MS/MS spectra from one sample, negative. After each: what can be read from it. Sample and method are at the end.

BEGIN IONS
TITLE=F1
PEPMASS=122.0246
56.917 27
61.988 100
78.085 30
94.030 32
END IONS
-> Best ion formula, uncertain: C6H4NO2-. This scan alone may not settle the call. Some main peaks are unassigned, so the spectrum may be mixed. Retention 783 s. Collision energy 35.

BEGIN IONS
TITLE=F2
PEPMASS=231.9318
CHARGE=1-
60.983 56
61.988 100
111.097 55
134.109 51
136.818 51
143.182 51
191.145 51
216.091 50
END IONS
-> Likely inorganic or metal-containing ion. This scan alone may not settle the call. (p = 0.78). Retention 783 s. Collision energy 35.

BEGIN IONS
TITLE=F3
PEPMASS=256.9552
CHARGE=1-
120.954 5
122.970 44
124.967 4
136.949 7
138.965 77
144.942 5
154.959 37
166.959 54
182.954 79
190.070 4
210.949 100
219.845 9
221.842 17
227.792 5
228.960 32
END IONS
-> Likely inorganic or metal-containing ion. (p = 0.80). Retention 784 s. Collision energy 35.

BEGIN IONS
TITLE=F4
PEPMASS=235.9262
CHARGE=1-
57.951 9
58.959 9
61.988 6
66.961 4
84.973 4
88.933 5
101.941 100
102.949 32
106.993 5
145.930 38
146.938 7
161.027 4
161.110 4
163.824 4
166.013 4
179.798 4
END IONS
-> Likely inorganic or metal-containing ion. (p = 0.80). Retention 784 s. Collision energy 35.

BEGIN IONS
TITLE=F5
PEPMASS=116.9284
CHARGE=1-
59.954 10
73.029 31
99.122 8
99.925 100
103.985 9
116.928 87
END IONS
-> Likely inorganic or metal-containing ion. This scan alone may not settle the call. (p = 0.78). Retention 784 s. Collision energy 35.

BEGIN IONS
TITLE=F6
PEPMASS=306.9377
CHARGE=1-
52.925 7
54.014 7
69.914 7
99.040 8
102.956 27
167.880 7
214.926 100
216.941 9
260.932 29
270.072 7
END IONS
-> Likely inorganic or metal-containing ion. (p = 0.80). Retention 785 s. Collision energy 35.

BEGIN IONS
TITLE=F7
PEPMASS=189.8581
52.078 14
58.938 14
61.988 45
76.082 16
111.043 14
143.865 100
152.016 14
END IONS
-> Likely inorganic or metal-containing ion. This scan alone may not settle the call. (p = 0.78). Retention 785 s. Collision energy 35.

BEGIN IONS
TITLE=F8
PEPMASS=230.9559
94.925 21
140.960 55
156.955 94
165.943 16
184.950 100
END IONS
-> Likely inorganic or metal-containing ion. This scan alone may not settle the call. (p = 0.78). Retention 785 s. Collision energy 35.

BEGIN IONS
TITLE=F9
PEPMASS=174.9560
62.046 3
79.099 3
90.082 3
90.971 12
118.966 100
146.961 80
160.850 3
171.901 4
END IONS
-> Likely calcium adduct ion: CaC3H3O6-. (p = 0.89). Retention 786 s. Collision energy 35.

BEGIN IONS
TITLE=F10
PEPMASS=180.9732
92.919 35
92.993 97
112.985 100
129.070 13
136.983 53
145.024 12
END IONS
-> Likely Trifluoroacetic acid, O=C(O)C(F)(F)F (C2HF3O2, [M-H+HCOONa]-). This ion alone may not settle the call. (p = 0.73). Retention 786 s. Collision energy 35.
Assigned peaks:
- 136.983 = C2HF3NaO2- loss of CO2
- 112.985 = C2F3O2- loss of CHNaO2

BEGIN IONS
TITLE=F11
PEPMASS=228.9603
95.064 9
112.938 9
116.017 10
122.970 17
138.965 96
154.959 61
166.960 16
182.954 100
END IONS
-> Likely inorganic or metal-containing ion. (p = 0.80). Retention 786 s. Collision energy 35.

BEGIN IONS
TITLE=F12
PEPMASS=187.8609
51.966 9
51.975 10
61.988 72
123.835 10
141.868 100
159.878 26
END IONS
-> Likely inorganic or metal-containing ion. This scan alone may not settle the call. (p = 0.78). Retention 786 s. Collision energy 35.

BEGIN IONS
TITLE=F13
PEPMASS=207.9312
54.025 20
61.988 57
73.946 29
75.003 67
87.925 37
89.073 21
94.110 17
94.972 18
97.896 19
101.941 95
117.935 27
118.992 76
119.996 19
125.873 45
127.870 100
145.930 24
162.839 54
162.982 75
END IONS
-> Likely inorganic or metal-containing ion. (p = 0.80). Retention 786 s. Collision energy 35.

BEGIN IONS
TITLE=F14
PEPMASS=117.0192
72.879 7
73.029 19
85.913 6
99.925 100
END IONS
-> Likely inorganic or metal-containing ion. (p = 0.65) The spectrum may be mixed. Retention 787 s. Collision energy 35.

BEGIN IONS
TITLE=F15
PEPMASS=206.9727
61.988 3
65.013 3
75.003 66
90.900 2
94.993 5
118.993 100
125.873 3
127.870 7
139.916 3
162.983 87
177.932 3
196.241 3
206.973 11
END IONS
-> Likely inorganic or metal-containing ion. This scan alone may not settle the call. (p = 0.78). Retention 787 s. Collision energy 35.

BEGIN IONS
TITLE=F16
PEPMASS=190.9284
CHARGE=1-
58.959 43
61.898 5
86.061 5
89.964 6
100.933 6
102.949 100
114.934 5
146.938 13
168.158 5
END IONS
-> Likely inorganic or metal-containing ion. (p = 0.80). Retention 788 s. Collision energy 35.

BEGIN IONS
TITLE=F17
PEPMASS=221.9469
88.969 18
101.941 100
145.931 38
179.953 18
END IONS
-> Likely metal adduct ion. (p = 0.60). Retention 788 s. Collision energy 35.

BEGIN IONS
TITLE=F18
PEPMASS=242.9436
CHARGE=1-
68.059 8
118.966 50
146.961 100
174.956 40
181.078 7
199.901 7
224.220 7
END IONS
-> Likely inorganic or metal-containing ion. (p = 0.80). Retention 788 s. Collision energy 35.

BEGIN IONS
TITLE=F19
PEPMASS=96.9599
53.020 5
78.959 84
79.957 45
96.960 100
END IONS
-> Likely inorganic or metal-containing ion. This scan alone may not settle the call. (p = 0.78). Retention 788 s. Collision energy 35.

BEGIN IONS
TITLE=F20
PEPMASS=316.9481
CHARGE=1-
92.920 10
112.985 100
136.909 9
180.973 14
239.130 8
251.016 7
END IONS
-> Likely inorganic or metal-containing ion. (p = 0.80). Retention 788 s. Collision energy 35.

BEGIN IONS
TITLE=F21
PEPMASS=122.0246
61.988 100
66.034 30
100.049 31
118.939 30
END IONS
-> Best ion formula, uncertain: C6H4NO2-. This scan alone may not settle the call. Some main peaks are unassigned, so the spectrum may be mixed. Retention 788 s. Collision energy 35.

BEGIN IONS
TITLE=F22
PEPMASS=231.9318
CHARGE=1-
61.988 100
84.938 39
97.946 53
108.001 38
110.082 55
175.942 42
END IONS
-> Likely inorganic or metal-containing ion. This scan alone may not settle the call. (p = 0.78). Retention 789 s. Collision energy 35.

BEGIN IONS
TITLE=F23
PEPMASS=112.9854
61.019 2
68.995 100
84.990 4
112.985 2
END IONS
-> Tentatively Trifluoroacetic acid, O=C(O)C(F)(F)F (C2HF3O2, [M-H]-). Likely class: Carboxylic acids and derivatives. (p = 0.60). Retention 789 s. Collision energy 35.
Assigned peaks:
- 112.985 = C2F3O2- (precursor)
- 84.990 = CF3O- loss of CO
- 68.995 = CF3- loss of CO2
Structure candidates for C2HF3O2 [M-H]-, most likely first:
- Trifluoroacetic acid, O=C(O)C(F)(F)F (0.60)
- not listed (0.40)

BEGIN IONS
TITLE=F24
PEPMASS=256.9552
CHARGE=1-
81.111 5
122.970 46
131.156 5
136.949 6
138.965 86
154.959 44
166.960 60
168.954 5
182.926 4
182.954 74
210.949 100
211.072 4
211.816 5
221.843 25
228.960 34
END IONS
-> Likely inorganic or metal-containing ion. (p = 0.80). Retention 789 s. Collision energy 35.

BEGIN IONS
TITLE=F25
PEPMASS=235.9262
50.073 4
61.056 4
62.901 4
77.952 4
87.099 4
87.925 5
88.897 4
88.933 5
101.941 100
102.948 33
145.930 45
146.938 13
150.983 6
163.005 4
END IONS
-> Likely inorganic or metal-containing ion. (p = 0.80). Retention 789 s. Collision energy 35.

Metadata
Sample origin: Vibrio cholerae
Mass spectrometer: Thermo Fusion Orbitrap
This injection: method: rp neg; strain: N16961 background; material: bacterial cells; genotype: wild type; sample source: Bacterial origin
Dataset: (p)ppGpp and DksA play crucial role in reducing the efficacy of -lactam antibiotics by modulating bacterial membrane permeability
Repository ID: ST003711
